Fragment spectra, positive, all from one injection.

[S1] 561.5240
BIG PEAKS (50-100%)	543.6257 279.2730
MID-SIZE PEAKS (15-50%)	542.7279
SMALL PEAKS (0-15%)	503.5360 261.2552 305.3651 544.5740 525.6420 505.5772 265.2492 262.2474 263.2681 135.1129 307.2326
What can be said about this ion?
Ion formula probably C37H69O3+. A better scan would help confirm this. Some main peaks are unassigned, so the spectrum may be mixed. Observed at 59.0 min.

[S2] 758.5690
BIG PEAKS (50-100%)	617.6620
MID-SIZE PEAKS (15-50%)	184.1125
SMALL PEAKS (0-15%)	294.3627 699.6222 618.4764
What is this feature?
Ion formula probably C42H81NO8P+. A better scan would help confirm this. Some main peaks are unassigned, so the spectrum may be mixed. Observed at 59.2 min.

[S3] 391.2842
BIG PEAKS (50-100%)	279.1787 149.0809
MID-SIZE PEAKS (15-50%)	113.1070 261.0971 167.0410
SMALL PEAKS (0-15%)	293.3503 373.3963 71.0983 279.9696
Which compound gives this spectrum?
Ion formula probably C24H39O4+. A better scan would help confirm this. Observed at 59.4 min.

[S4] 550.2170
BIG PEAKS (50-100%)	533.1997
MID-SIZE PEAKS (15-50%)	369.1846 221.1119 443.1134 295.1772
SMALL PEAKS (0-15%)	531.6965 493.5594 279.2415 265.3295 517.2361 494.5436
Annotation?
Reads as siloxane background ion. A better scan would help confirm this. (p = 0.93). Observed at 59.5 min.

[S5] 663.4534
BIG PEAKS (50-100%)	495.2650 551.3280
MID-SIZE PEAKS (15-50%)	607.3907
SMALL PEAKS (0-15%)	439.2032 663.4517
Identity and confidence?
Likely Tris(2,4-di-tert-butylphenyl)phosphate, CC(C)(C)c1ccc(OP(=O)(Oc2ccc(C(C)(C)C)cc2C(C)(C)C)Oc2ccc(C(C)(C)C)cc2C(C)(C)C)c(C(C)(C)C)c1 or a close isomer (C42H63O4P, [M+H]+). Class: Organic phosphoric acids and derivatives. (p = 0.75). Observed at 59.5 min.
Candidates for C42H63O4P [M+H]+, with the chance of each: 0.40 Tris(2,4-di-tert-butylphenyl)phosphate, CC(C)(C)c1ccc(OP(=O)(Oc2ccc(C(C)(C)C)cc2C(C)(C)C)Oc2ccc(C(C)(C)C)cc2C(C)(C)C)c(C(C)(C)C)c1; 0.04 tris(3,5-ditert-butylphenyl) phosphate, CC(C)(C)c1cc(OP(=O)(Oc2cc(C(C)(C)C)cc(C(C)(C)C)c2)Oc2cc(C(C)(C)C)cc(C(C)(C)C)c2)cc(C(C)(C)C)c1; 0.56 not listed
Fragment ions: 439.2032 C26H32O4P+; 495.2650 C30H40O4P+; 551.3280 C34H48O4P+; 607.3907 C38H56O4P+ loss of C4H8; 663.4517 C42H64O4P+ (precursor)

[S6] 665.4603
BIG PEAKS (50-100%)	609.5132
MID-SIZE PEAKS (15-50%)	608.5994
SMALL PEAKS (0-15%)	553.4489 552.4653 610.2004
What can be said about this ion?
Composition C42H64O4P+; not identified further. What was isolated is the M+2 isotope of that ion. Observed at 59.5 min.

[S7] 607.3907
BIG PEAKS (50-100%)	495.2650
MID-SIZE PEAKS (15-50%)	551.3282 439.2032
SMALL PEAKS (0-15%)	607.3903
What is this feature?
Ion C38H56O4P+, likely [M+H]+ of C38H55O4P; structure open. Class: Organic phosphoric acids and derivatives. (p = 0.88). Observed at 59.6 min.
Candidates for C38H55O4P [M+H]+, with the chance of each: 0.16 CC(C)(C)c1ccc(OP(=O)(Oc2ccc(C(C)(C)C)cc2C(C)(C)C)Oc2ccc(C(C)(C)C)cc2C(C)(C)C)cc1 (in silico); 0.04 (2-tert-butylphenyl) bis(2,4-ditert-butylphenyl) phosphate, CC(C)(C)c1ccc(OP(=O)(Oc2ccccc2C(C)(C)C)Oc2ccc(C(C)(C)C)cc2C(C)(C)C)c(C(C)(C)C)c1; 0.80 not listed
Fragment ions: 439.2032 C26H32O4P+; 495.2650 C30H40O4P+; 551.3282 C34H48O4P+ loss of C4H8; 607.3903 C38H56O4P+ (precursor)

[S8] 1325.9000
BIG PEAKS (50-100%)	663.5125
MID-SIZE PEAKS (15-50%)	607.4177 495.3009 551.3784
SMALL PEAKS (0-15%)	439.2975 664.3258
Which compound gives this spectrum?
Ion formula probably C84H127O8P2+. This ion alone may not settle the call. Some main peaks are unassigned, so the spectrum may be mixed. Observed at 59.6 min.

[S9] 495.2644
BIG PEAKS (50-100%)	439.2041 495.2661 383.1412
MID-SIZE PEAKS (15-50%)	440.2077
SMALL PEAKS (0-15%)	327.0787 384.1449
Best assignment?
[M+H]+ of C30H39O4P; a weak lead is tris(4-tert-butylphenyl) phosphate, CC(C)(C)c1ccc(OP(=O)(Oc2ccc(C(C)(C)C)cc2)Oc2ccc(C(C)(C)C)cc2)cc1 or something close to it. Class: Organic phosphoric acids and derivatives. (p = 0.51). Observed at 59.6 min.
Candidates for C30H39O4P [M+H]+, with the chance of each: 0.33 tris(4-tert-butylphenyl) phosphate, CC(C)(C)c1ccc(OP(=O)(Oc2ccc(C(C)(C)C)cc2)Oc2ccc(C(C)(C)C)cc2)cc1; 0.09 Tris(tert-butylphenyl) phosphate, CC(C)(C)c1ccccc1OP(=O)(Oc1ccccc1C(C)(C)C)Oc1ccccc1C(C)(C)C; 0.06 tris[4-(2-methylpropyl)phenyl] phosphate, CC(C)Cc1ccc(OP(=O)(Oc2ccc(CC(C)C)cc2)Oc2ccc(CC(C)C)cc2)cc1; 0.52 not listed
Fragment ions: 327.0787 C18H16O4P+; 383.1412 C22H24O4P+; 439.2041 C26H32O4P+ loss of C4H8; 495.2661 C30H40O4P+ (precursor)

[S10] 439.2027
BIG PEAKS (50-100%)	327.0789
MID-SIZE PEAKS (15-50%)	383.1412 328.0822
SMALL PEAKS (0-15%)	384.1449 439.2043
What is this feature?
Ion C26H32O4P+, likely [M+H]+ of C26H31O4P; structure open. (p = 0.78). Observed at 59.7 min.
Candidates for C26H31O4P [M+H]+, with the chance of each: 0.30 bis(4-tert-butylphenyl) phenyl phosphate, CC(C)(C)c1ccc(OP(=O)(Oc2ccccc2)Oc2ccc(C(C)(C)C)cc2)cc1; 0.12 bis(2-tert-butylphenyl) phenyl phosphate, CC(C)(C)c1ccccc1OP(=O)(Oc1ccccc1)Oc1ccccc1C(C)(C)C; 0.03 (2,4-ditert-butylphenyl) diphenyl phosphate, CC(C)(C)c1ccc(OP(=O)(Oc2ccccc2)Oc2ccccc2)c(C(C)(C)C)c1; 0.55 not listed
Fragment ions: 327.0789 C18H16O4P+; 383.1412 C22H24O4P+ loss of C4H8; 439.2043 C26H32O4P+ (precursor)

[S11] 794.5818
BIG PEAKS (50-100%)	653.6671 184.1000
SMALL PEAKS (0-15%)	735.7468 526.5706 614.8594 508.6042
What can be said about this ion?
Ion formula probably C44H86KNO6P+. This ion alone may not settle the call. Some main peaks are unassigned, so the spectrum may be mixed. Observed at 59.7 min.

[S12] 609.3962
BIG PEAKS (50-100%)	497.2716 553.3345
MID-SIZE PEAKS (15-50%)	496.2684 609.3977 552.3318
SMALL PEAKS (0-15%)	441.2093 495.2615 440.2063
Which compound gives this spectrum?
Ion formula probably C38H56O4P+. What was isolated is the M+2 isotope of that ion. Observed at 59.7 min.

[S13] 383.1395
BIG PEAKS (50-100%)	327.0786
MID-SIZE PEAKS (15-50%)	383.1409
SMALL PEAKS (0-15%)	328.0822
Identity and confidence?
Ion C22H24O4P+, likely [M+H]+ of C22H23O4P; structure open. A better scan would help confirm this. (p = 0.89). Observed at 59.7 min.
Candidates for C22H23O4P [M+H]+, with the chance of each: 0.25 (2-tert-butylphenyl) diphenyl phosphate, CC(C)(C)c1ccccc1OP(=O)(Oc1ccccc1)Oc1ccccc1; 0.18 (4-tert-butylphenyl) diphenyl phosphate, CC(C)(C)c1ccc(OP(=O)(Oc2ccccc2)Oc2ccccc2)cc1; 0.57 not listed
Fragment ions: 327.0786 C18H16O4P+ loss of C4H8; 383.1409 C22H24O4P+ (precursor)

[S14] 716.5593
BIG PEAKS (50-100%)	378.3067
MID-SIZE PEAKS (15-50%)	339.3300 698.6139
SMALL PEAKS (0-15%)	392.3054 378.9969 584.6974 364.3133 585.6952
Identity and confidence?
Ion C40H79NO7P+, likely [M+H]+ of C40H78NO7P; structure open. Class: Glycerophospholipids. A better scan would help confirm this. (p = 0.92). Observed at 60.3 min.

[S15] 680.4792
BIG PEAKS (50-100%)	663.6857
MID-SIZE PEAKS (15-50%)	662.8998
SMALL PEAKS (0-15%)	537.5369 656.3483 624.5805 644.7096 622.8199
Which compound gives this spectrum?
Ion formula probably C42H67NO4P+. This ion alone may not settle the call. Some main peaks are unassigned, so the spectrum may be mixed. Observed at 60.4 min.

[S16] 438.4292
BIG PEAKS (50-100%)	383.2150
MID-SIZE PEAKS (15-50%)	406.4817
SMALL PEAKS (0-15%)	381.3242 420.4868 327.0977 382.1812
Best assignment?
Ion formula probably C28H56NO2+. A better scan would help confirm this. Observed at 60.4 min.

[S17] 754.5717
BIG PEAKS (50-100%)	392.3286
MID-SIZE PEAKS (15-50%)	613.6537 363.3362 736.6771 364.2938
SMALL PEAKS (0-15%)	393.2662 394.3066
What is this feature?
Ion formula probably C43H81NO7P+. (p = 0.72). Observed at 60.5 min.
Fragment ions: 394.3066 C20H45NO4P+

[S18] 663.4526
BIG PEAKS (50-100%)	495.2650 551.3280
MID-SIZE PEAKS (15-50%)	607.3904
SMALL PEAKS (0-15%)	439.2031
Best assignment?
Likely Tris(2,4-di-tert-butylphenyl)phosphate, CC(C)(C)c1ccc(OP(=O)(Oc2ccc(C(C)(C)C)cc2C(C)(C)C)Oc2ccc(C(C)(C)C)cc2C(C)(C)C)c(C(C)(C)C)c1 or a close isomer (C42H63O4P, [M+H]+). Class: Organic phosphoric acids and derivatives. (p = 0.75). Observed at 60.5 min.
Candidates for C42H63O4P [M+H]+, with the chance of each: 0.40 Tris(2,4-di-tert-butylphenyl)phosphate, CC(C)(C)c1ccc(OP(=O)(Oc2ccc(C(C)(C)C)cc2C(C)(C)C)Oc2ccc(C(C)(C)C)cc2C(C)(C)C)c(C(C)(C)C)c1; 0.04 tris(3,5-ditert-butylphenyl) phosphate, CC(C)(C)c1cc(OP(=O)(Oc2cc(C(C)(C)C)cc(C(C)(C)C)c2)Oc2cc(C(C)(C)C)cc(C(C)(C)C)c2)cc(C(C)(C)C)c1; 0.56 not listed
Fragment ions: 439.2031 C26H32O4P+; 495.2650 C30H40O4P+; 551.3280 C34H48O4P+; 607.3904 C38H56O4P+ loss of C4H8

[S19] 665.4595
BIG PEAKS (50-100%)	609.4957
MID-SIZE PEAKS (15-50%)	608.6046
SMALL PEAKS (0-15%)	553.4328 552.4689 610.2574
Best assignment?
Composition C42H64O4P+; not identified further. What was isolated is the M+2 isotope of that ion. Observed at 60.5 min.

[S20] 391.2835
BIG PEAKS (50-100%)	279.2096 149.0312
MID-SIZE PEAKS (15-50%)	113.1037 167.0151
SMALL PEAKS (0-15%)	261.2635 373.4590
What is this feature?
Ion C24H39O4+, likely [M+H]+ of C24H38O4; structure open. Observed at 60.6 min.

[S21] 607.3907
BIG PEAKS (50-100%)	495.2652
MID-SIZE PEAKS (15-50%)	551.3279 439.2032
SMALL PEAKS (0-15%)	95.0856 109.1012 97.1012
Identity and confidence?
Ion C38H56O4P+, likely [M+H]+ of C38H55O4P; structure open. (p = 0.80). Observed at 60.6 min.
Candidates for C38H55O4P [M+H]+, with the chance of each: 0.15 CC(C)(C)c1ccc(OP(=O)(Oc2ccc(C(C)(C)C)cc2C(C)(C)C)Oc2ccc(C(C)(C)C)cc2C(C)(C)C)cc1 (in silico); 0.06 (2-tert-butylphenyl) bis(2,4-ditert-butylphenyl) phosphate, CC(C)(C)c1ccc(OP(=O)(Oc2ccccc2C(C)(C)C)Oc2ccc(C(C)(C)C)cc2C(C)(C)C)c(C(C)(C)C)c1; 0.79 not listed
Fragment ions: 95.0856 C7H11+; 97.1012 C7H13+; 109.1012 C8H13+; 439.2032 C26H32O4P+; 495.2652 C30H40O4P+; 551.3279 C34H48O4P+ loss of C4H8

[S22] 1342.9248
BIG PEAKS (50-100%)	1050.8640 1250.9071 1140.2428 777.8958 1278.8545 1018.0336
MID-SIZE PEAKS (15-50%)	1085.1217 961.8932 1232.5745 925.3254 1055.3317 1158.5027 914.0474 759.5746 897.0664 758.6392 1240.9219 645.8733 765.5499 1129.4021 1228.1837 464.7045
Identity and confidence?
Ion formula probably C84H130NO8P2+. This ion alone may not settle the call. Some main peaks are unassigned, so the spectrum may be mixed. Observed at 60.6 min.

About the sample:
Organism or sample type: Homo sapiens
Acquired on: LTQ Orbitrap Velos
Study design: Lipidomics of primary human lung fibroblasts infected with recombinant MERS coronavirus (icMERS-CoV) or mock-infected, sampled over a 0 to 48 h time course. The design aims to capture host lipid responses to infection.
Material: primary lung fibroblasts
Treatment: mock infection (control)
Method: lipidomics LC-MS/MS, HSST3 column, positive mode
Time: 36 h
Dataset: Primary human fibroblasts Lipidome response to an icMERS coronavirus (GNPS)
